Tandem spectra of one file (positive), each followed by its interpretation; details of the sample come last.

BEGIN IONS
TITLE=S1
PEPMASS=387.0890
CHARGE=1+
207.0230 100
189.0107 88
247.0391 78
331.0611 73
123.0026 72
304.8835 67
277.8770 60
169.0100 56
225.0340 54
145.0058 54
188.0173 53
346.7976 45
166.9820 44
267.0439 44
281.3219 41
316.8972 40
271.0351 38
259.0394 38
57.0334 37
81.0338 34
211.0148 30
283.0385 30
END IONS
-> Precursor loses C6H10O5 to 225.0340, C6H12O6 to 207.0230. No formula scored well. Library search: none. It comes off at 1.5 min.

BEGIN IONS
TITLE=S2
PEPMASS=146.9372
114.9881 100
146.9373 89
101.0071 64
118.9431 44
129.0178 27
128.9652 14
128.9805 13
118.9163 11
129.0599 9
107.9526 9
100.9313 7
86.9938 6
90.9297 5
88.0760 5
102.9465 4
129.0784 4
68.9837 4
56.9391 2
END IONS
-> Reads as inorganic or metal-containing ion. It comes off at 1.5 min.

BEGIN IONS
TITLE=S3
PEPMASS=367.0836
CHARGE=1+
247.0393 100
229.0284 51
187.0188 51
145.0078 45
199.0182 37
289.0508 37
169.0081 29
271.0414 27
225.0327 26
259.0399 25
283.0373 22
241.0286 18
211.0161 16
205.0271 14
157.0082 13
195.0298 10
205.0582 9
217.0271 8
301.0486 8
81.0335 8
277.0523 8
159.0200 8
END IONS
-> Precursor loses C6H12O6 to 187.0188. No formula scored well. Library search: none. It comes off at 1.4 min.

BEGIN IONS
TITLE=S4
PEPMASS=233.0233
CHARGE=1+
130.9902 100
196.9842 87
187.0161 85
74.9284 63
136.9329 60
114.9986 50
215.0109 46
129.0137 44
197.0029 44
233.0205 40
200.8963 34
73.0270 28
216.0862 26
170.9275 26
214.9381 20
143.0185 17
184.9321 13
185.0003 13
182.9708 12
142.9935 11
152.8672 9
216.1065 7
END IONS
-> Precursor loses 2 H2O to 197.0029, CH2O2 to 187.0161. No formula scored well. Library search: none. It comes off at 1.3 min.

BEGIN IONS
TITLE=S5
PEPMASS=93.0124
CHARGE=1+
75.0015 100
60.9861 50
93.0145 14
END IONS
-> Precursor loses H2O to 75.0015, CH4O to 60.9861. CH5N2OS+; most likely CH4N2OS as [M+H]+. No structure assigned. It comes off at 1.1 min.
Candidates for CH4N2OS [M+H]+, with the chance of each: hydroxythiourea, NC(=S)NO, p=0.40; hydroxy carbamimidothioate, N=C(N)SO, p=0.04; none of these, p=0.56

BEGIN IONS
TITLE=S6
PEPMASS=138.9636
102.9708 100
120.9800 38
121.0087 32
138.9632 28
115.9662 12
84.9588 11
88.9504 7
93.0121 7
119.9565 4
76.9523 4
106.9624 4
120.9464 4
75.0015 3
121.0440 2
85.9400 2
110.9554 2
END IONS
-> Reads as inorganic or metal-containing ion. It comes off at 1.5 min.

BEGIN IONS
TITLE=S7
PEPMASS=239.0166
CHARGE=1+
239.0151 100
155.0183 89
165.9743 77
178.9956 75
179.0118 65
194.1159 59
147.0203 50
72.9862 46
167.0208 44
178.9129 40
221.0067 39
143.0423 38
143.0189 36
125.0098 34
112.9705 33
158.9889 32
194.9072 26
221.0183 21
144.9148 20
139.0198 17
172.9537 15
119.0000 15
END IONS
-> Precursor loses H2O to 221.0067, C2H4O2 to 178.9956. No formula scored well. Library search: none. It comes off at 1.3 min.

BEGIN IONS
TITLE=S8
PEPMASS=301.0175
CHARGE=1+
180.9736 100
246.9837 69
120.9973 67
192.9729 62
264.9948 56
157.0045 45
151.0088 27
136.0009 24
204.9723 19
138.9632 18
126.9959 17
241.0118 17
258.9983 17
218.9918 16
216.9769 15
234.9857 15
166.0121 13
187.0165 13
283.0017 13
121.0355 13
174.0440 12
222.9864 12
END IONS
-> Precursor loses 2 H2O to 264.9948, 3 H2O to 246.9837, C6H10O5 to 138.9632. No formula scored well. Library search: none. It comes off at 1.3 min.

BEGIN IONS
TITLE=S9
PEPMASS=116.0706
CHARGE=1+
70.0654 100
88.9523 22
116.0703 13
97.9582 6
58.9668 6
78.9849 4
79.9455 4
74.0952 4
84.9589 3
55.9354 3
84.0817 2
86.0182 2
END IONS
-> Precursor loses CH2O2 to 70.0654. Tentative composition C5H10NO2+. This ion alone may not settle the call. It comes off at 1.3 min.

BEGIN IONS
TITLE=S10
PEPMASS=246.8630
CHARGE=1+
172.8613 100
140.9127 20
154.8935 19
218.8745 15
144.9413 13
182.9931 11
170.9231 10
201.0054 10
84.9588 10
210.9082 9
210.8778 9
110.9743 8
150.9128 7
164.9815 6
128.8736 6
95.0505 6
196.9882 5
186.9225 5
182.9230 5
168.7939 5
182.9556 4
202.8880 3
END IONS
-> Precursor loses C2H2O3 to 172.8613. No formula scored well. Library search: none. It comes off at 1.1 min.

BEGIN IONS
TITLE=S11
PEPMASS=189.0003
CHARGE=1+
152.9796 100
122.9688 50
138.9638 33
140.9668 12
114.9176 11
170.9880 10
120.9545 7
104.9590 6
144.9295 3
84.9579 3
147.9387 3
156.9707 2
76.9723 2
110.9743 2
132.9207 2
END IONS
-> Reads as metal adduct ion. It comes off at 1.0 min.

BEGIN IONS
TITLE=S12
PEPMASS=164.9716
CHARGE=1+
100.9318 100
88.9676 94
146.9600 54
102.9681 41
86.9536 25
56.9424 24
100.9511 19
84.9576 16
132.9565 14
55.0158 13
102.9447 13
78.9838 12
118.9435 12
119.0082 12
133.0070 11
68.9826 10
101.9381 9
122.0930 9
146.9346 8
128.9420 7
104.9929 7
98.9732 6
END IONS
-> Reads as inorganic or metal-containing ion. It comes off at 1.5 min.

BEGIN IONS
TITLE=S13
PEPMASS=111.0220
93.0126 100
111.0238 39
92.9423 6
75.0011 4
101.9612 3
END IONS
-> CH7N2O2S+; most likely CH6N2O2S as [M+H]+. No structure assigned. It comes off at 1.4 min.

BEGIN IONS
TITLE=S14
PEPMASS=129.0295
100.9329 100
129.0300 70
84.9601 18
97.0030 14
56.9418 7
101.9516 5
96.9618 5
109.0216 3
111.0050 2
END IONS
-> Reads as inorganic or metal-containing ion. It comes off at 1.5 min.

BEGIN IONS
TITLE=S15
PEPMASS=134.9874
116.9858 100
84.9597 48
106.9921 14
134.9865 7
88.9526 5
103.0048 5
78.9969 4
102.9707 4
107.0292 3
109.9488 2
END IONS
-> Reads as inorganic or metal-containing ion. It comes off at 1.5 min.

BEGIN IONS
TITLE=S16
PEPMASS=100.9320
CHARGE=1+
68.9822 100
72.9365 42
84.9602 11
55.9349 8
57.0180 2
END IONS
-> Reads as inorganic or metal-containing ion. It comes off at 1.0 min.

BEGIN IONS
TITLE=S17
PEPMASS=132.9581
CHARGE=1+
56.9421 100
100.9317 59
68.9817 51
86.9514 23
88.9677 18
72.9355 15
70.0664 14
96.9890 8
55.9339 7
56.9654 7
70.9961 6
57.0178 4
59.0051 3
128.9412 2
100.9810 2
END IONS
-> Reads as inorganic or metal-containing ion. It comes off at 1.1 min.

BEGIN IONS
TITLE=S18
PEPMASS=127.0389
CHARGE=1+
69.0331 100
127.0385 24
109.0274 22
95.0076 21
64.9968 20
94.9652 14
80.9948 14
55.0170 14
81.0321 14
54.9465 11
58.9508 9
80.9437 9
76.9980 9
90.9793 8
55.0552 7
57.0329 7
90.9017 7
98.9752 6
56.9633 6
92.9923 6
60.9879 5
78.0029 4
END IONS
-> Precursor loses H2O to 109.0274, CH2O2 to 81.0321. Fragments: 109.0274 C6H5O2+, 69.0331 C4H5O+. Tentative composition C6H7O3+. It comes off at 1.3 min.

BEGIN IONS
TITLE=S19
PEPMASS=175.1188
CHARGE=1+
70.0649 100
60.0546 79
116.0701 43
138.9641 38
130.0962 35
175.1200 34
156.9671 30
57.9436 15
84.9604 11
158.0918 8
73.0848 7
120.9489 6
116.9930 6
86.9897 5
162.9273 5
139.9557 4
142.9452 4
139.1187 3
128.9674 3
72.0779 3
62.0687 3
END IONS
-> Precursor loses CH3NO to 130.0962. Tentatively Arginine, NC(N)=NCCCC(N)C(=O)O (C6H14N4O2, [M+H]+). This scan alone may not settle the call. It comes off at 1.1 min.
Candidates for C6H14N4O2 [M+H]+, with the chance of each: Arginine, NC(N)=NCCCC(N)C(=O)O, p=0.64; none of these, p=0.36

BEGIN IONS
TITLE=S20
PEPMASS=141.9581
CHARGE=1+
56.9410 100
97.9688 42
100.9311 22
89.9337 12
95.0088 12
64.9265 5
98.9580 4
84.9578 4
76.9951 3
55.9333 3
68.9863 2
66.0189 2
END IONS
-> Reads as inorganic or metal-containing ion. It comes off at 1.0 min.

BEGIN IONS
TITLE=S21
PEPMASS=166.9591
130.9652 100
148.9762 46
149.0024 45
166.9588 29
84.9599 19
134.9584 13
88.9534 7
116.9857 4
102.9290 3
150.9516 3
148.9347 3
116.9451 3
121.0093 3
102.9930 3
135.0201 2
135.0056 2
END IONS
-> Reads as inorganic or metal-containing ion. It comes off at 1.0 min.

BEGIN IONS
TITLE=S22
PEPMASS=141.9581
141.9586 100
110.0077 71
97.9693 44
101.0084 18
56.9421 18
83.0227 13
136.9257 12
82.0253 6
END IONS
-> Reads as inorganic or metal-containing ion. It comes off at 1.5 min.

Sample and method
Instrument: 6545 Q-TOF LC/MS
Study design: Bronchoalveolar lavage fluid from mice with or without induced acute respiratory distress syndrome was analysed by untargeted metabolomics. ARDS mice were treated with engineered extracellular vesicles carrying IL-10 or IL-4, and compared with sham-treated and LPS-only mice and with healthy controls.
Run type: blank
Data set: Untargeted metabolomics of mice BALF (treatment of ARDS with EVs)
